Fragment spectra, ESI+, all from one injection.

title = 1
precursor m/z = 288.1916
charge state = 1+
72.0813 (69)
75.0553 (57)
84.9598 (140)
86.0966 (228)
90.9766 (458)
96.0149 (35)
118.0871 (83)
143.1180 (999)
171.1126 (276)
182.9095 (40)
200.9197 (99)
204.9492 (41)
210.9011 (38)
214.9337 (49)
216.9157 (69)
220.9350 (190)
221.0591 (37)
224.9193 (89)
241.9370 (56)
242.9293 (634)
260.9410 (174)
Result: Likely formula C13H25N3O4 ([M+H]+, ion C13H26N3O4+). Much of the strong signal is not assigned to this ion. RT = 354 s

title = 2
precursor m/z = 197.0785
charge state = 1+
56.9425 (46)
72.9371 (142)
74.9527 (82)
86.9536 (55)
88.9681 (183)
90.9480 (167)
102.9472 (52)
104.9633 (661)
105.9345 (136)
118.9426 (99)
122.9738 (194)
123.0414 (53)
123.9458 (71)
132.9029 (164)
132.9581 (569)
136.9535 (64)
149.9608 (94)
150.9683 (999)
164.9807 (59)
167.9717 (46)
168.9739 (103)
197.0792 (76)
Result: Reads as inorganic or metal-containing ion. RT = 354 s

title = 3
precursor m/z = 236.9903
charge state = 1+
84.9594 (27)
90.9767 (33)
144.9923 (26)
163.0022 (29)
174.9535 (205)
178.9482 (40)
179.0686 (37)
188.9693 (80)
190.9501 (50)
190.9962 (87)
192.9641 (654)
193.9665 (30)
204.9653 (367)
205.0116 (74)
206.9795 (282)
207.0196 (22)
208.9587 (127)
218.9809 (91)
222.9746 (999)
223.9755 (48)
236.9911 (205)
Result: Reads as inorganic or metal-containing ion. RT = 354 s

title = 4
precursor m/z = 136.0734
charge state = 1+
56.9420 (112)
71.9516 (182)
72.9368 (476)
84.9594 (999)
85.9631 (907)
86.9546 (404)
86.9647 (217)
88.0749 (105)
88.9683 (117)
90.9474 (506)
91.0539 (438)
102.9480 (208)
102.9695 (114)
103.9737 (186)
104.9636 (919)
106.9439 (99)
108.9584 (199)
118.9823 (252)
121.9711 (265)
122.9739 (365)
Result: Reads as inorganic or metal-containing ion. RT = 354 s

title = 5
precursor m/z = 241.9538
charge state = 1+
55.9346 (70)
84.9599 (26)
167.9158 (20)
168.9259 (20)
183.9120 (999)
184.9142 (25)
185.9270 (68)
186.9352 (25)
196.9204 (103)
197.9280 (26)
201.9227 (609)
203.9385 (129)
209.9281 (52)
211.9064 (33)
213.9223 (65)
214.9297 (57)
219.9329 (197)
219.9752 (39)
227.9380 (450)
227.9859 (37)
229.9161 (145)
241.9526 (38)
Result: Reads as inorganic or metal-containing ion. RT = 354 s

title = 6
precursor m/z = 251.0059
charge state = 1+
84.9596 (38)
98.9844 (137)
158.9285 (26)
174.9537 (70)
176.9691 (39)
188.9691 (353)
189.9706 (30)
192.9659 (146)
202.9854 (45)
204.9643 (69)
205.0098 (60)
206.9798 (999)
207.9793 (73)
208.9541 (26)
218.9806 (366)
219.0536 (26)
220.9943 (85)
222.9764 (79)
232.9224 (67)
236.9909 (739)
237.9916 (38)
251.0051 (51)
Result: Reads as inorganic or metal-containing ion. RT = 355 s

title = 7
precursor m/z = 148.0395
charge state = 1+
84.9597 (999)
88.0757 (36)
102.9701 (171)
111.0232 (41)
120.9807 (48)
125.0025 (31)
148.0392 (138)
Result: Probably not a sample metabolite as such: calcium adduct ion, CaC2H10N3O2+. RT = 355 s

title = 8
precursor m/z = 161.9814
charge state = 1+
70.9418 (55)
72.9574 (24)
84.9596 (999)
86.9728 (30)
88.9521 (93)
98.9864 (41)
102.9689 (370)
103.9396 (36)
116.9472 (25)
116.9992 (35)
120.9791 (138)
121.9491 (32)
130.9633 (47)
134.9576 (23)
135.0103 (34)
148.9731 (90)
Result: Reads as inorganic or metal-containing ion. RT = 355 s

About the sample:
Species: Mus musculus
Instrument: Q Exactive HF
Material: pancreatic islets
Title: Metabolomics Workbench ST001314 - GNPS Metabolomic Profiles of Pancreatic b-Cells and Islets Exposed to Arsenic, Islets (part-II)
